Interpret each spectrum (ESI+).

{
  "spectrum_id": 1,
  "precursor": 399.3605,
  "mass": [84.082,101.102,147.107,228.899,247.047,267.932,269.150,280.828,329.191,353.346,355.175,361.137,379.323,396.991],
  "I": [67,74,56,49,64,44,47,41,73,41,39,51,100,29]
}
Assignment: Ion formula probably C23H47N2O3+. This scan alone may not settle the call. tR 6.0 min.

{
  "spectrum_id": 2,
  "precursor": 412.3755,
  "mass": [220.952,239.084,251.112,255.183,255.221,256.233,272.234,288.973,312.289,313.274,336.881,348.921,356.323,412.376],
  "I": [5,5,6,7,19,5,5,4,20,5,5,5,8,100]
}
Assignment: The ion is C25H50NO3+. This scan alone may not settle the call. tR 6.0 min.

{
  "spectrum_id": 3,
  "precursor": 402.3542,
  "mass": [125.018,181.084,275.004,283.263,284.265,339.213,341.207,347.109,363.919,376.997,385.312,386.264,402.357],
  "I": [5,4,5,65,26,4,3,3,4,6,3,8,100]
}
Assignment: Tentatively 2-hexadecanoyloxyethyl-bis(2-hydroxyethyl)-methylazanium, CCCCCCCCCCCCCCCC(=O)OCC[N+](C)(CCO)CCO or a related isomer (C23H48NO4, [M]+). This scan alone may not settle the call. tR 6.2 min.
Possible structures (probability): 2-hexadecanoyloxyethyl-bis(2-hydroxyethyl)-methylazanium, CCCCCCCCCCCCCCCC(=O)OCC[N+](C)(CCO)CCO as [M]+ 0.64; 2-[2-[2-(methylamino)ethoxy]ethoxy]ethyl hexadecanoate, CCCCCCCCCCCCCCCC(=O)OCCOCCOCCNC as [M+H]+ 0.03; other 0.33
Peak formulas, by exact mass: 283.263 C18H35O2+; 402.357 C23H48NO4+ precursor

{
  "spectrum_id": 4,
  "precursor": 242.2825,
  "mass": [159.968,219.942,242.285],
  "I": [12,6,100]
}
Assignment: Ion formula probably C16H36N+. This scan alone may not settle the call. tR 6.2 min.

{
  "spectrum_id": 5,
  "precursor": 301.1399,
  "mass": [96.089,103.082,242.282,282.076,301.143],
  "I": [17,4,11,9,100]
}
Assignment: Ion formula probably C16H22NaO4+. This scan alone may not settle the call. tR 6.3 min.

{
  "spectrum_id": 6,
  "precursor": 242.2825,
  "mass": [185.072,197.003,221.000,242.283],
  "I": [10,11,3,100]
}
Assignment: Ion formula probably C16H36N+. tR 6.5 min.

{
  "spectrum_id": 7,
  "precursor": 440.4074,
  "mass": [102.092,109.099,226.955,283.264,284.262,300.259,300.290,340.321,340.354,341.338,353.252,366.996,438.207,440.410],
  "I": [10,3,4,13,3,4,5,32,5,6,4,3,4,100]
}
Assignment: C27H54NO3+; most likely C27H53NO3 as [M+H]+. No structure assigned. Class: Fatty Acyls. This scan alone may not settle the call. tR 6.7 min.
Possible structures for C27H53NO3 [M+H]+ (probability): CCCCCCCCCCCCCCCC(=O)OCCN1C(C)(C)CC(O)CC1(C)C (in silico) 0.19; other 0.81
Peak formulas, by exact mass: 102.092 C5H12NO+; 109.099 C8H13+; 283.264 C18H35O2+; 300.290 C18H38NO2+; 340.321 C21H42NO2+; 340.354 C22H46NO+; 341.338 C22H45O2+ loss of C5H9NO; 440.410 C27H54NO3+ precursor

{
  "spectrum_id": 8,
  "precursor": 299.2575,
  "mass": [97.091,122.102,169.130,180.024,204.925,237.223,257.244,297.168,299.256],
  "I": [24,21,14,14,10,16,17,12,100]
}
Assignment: Ion formula probably C18H35O3+. This scan alone may not settle the call. tR 6.7 min.

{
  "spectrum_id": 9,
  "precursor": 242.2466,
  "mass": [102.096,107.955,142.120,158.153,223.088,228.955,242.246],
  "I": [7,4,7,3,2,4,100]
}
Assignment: Ion formula probably C15H32NO+. This scan alone may not settle the call. tR 6.7 min.

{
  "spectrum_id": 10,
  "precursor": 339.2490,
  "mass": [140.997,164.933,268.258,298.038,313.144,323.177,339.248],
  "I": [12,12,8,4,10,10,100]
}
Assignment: Ion formula probably C18H36NaO4+. tR 6.7 min.

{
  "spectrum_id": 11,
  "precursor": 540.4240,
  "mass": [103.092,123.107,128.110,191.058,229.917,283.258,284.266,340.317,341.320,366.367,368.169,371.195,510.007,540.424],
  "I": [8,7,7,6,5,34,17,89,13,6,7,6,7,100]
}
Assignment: Ion formula probably C31H58NO6+. tR 6.8 min.
Peak formulas, by exact mass: 340.317 C21H42NO2+; 540.424 C31H58NO6+ precursor

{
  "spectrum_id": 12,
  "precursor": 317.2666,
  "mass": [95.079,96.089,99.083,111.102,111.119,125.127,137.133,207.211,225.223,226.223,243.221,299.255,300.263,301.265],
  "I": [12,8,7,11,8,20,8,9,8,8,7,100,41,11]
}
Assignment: Likely the lipid MG 15:0 (C18H36O4, [M+H]+). This scan alone may not settle the call. tR 6.8 min.
Peak formulas, by exact mass: 137.133 C10H17+; 207.211 C15H27+; 225.223 C15H29O+ loss of C3H8O3; 299.255 C18H35O3+ loss of H2O

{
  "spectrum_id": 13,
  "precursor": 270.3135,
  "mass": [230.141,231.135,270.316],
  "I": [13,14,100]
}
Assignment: Ion formula probably C18H40N+. This scan alone may not settle the call. tR 6.8 min.

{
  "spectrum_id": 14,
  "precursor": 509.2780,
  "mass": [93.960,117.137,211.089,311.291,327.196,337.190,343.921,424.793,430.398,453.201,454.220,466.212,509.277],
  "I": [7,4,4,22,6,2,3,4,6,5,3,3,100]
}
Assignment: Ion formula probably C29H43NaO4P+. Another ion of the same compound would help confirm this. tR 6.9 min.

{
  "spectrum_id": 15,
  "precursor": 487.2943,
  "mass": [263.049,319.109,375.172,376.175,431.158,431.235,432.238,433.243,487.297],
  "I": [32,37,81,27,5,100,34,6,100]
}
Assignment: Tentatively CC(C)(C)c1cc2c(c(C(C)(C)C)c1)OP(=O)(O)Oc1c(cc(C(C)(C)C)cc1C(C)(C)C)C2 (C29H43O4P, [M+H]+). Class: Organic phosphoric acids and derivatives. tR 6.9 min.
Possible structures for C29H43O4P [M+H]+ (probability): CC(C)(C)c1cc2c(c(C(C)(C)C)c1)OP(=O)(O)Oc1c(cc(C(C)(C)C)cc1C(C)(C)C)C2 0.55; COP1(=O)Oc2c(cc(C(C)(C)C)cc2C(C)(C)C)-c2cc(C(C)(C)C)cc(C(C)(C)C)c2O1 0.03; CC(C)(C)c1cc(C(C)(C)C)c2cc1Cc1cc(c(C(C)(C)C)cc1C(C)(C)C)OP(=O)(O)O2 0.03; other 0.39
Peak formulas, by exact mass: 319.109 C17H20O4P+; 375.172 C21H28O4P+; 431.235 C25H36O4P+ loss of C4H8; 487.297 C29H44O4P+ precursor

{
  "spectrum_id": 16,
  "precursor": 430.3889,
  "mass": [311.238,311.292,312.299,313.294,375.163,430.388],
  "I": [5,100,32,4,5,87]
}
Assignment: Tentatively bis(2-hydroxyethyl)-methyl-(2-octadecanoyloxyethyl)azanium, CCCCCCCCCCCCCCCCCC(=O)OCC[N+](C)(CCO)CCO or a related isomer (C25H52NO4, [M]+). tR 6.9 min.
Possible structures (probability): bis(2-hydroxyethyl)-methyl-(2-octadecanoyloxyethyl)azanium, CCCCCCCCCCCCCCCCCC(=O)OCC[N+](C)(CCO)CCO as [M]+ 0.62; 2-(2-prop-2-enoxyethoxy)ethyl octadecanoate, C=CCOCCOCCOC(=O)CCCCCCCCCCCCCCCCC as [M+NH4]+ 0.04; 2-[2-[2-(methylamino)ethoxy]ethoxy]ethyl octadecanoate, CCCCCCCCCCCCCCCCCC(=O)OCCOCCOCCNC as [M+H]+ 0.03; other 0.31
Peak formulas, by exact mass: 311.292 C20H39O2+; 430.388 C25H52NO4+ precursor

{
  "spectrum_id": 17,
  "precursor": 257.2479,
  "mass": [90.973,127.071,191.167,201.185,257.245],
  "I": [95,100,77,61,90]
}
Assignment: Ion formula probably C16H33O2+. tR 7.0 min.

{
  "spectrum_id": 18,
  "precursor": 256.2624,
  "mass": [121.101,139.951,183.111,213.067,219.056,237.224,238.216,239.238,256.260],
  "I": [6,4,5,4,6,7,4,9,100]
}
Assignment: Ion formula probably C16H34NO+. tR 7.1 min.

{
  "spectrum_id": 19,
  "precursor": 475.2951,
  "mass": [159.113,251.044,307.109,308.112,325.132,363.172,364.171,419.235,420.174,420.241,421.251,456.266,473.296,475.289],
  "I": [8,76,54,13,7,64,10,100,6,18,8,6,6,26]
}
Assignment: Tentatively bis(2,4-ditert-butylphenyl) hydrogen phosphate, CC(C)(C)c1ccc(OP(=O)(O)Oc2ccc(C(C)(C)C)cc2C(C)(C)C)c(C(C)(C)C)c1 (C28H43O4P, [M+H]+). Class: Organic phosphoric acids and derivatives. tR 7.2 min.
Possible structures for C28H43O4P [M+H]+ (probability): bis(2,4-ditert-butylphenyl) hydrogen phosphate, CC(C)(C)c1ccc(OP(=O)(O)Oc2ccc(C(C)(C)C)cc2C(C)(C)C)c(C(C)(C)C)c1 0.55; other 0.45
Peak formulas, by exact mass: 251.044 C12H12O4P+; 307.109 C16H20O4P+; 363.172 C20H28O4P+; 419.235 C24H36O4P+ loss of C4H8; 421.251 C24H38O4P+ loss of C4H6

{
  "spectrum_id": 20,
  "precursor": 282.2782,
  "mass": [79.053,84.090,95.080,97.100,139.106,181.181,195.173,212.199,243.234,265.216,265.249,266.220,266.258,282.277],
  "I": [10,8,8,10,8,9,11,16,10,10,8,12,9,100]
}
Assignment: Ion formula probably C18H36NO+. tR 7.2 min.

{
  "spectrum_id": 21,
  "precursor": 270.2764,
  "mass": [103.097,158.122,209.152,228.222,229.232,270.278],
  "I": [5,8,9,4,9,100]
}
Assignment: Ion formula probably C17H36NO+. This scan alone may not settle the call. tR 7.3 min.

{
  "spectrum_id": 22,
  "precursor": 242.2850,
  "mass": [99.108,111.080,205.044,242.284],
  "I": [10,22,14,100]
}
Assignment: Ion formula probably C16H36N+. tR 7.3 min.

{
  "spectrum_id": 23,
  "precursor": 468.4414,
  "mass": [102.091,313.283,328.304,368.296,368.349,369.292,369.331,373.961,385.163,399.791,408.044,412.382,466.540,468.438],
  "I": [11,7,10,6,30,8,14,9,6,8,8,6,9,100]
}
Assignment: Ion formula probably C29H58NO3+. This scan alone may not settle the call. tR 7.4 min.

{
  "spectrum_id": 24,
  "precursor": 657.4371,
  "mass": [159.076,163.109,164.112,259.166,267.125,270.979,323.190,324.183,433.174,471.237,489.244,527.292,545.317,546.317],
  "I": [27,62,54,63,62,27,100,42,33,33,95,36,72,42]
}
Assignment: Ion formula probably C39H61O8+. This scan alone may not settle the call. tR 7.4 min.

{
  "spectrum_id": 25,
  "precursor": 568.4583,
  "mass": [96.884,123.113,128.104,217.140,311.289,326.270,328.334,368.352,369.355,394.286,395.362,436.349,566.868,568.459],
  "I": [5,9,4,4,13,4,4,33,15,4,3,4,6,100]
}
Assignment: C33H62NO6+; most likely C33H61NO6 as [M+H]+. No structure assigned. This scan alone may not settle the call. tR 7.5 min.
Possible structures for C33H61NO6 [M+H]+ (probability): CCCCCCCCCCCCCCCCCC(=O)OCCN1C(C)(C)CC(OC(=O)CCC(=O)O)CC1(C)C (in silico) 0.15; other 0.85
Peak formulas, by exact mass: 217.140 C11H21O4+; 326.270 C19H36NO3+; 368.352 C23H46NO2+; 568.459 C33H62NO6+ precursor

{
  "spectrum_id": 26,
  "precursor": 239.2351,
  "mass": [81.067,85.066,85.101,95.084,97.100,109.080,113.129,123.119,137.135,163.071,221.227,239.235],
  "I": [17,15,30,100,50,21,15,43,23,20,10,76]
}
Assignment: C16H31O+; most likely C16H32O2 as [M+H-H2O]+. No structure assigned. This scan alone may not settle the call. tR 7.6 min.
Possible structures for C16H32O2 [M+H-H2O]+ (probability): Palmitic acid, CCCCCCCCCCCCCCCC(=O)O 0.42; 2,3-dimethyltetradecanoic acid, CCCCCCCCCCCC(C)C(C)C(=O)O 0.03; other 0.55
Peak formulas, by exact mass: 85.101 C6H13+; 95.084 C7H11+; 97.100 C7H13+; 221.227 C16H29+ loss of H2O; 239.235 C16H31O+ precursor

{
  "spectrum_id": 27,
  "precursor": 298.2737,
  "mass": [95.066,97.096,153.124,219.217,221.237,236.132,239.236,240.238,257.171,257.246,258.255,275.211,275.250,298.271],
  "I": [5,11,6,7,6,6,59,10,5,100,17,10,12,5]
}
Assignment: The ion is C18H36NO2+. This scan alone may not settle the call. tR 7.6 min.
Peak formulas, by exact mass: 239.236 C16H31O+ loss of C2H5NO; 257.246 C16H33O2+ loss of C2H3N; 298.271 C18H36NO2+ precursor

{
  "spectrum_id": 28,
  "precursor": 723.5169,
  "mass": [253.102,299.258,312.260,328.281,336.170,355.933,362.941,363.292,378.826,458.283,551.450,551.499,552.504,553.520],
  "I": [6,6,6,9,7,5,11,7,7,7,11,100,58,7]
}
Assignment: Ion formula probably C38H76O10P+. tR 7.7 min.
Peak formulas, by exact mass: 299.258 C18H35O3+; 363.292 C23H39O3+; 553.520 C35H69O4+

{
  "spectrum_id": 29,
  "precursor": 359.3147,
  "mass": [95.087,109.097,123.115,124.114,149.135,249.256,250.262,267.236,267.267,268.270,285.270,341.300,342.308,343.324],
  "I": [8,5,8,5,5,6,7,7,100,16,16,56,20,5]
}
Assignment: A weak lead: MG 18:0, C21H42O4, [M+H]+. This scan alone may not settle the call. tR 7.8 min.
Peak formulas, by exact mass: 123.115 C9H15+; 249.256 C18H33+; 267.267 C18H35O+ loss of C3H8O3; 341.300 C21H41O3+ loss of H2O

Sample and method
Sample origin: Staphylococcus aureus
MS platform: maXis
Study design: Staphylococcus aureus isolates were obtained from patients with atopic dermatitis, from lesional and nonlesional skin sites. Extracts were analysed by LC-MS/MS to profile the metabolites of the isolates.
Sample: material: bacterial isolate extract; extract: ethyl acetate/methanol 50/50, SPE Oasis HLB; clinical group: atopic dermatitis
Dataset: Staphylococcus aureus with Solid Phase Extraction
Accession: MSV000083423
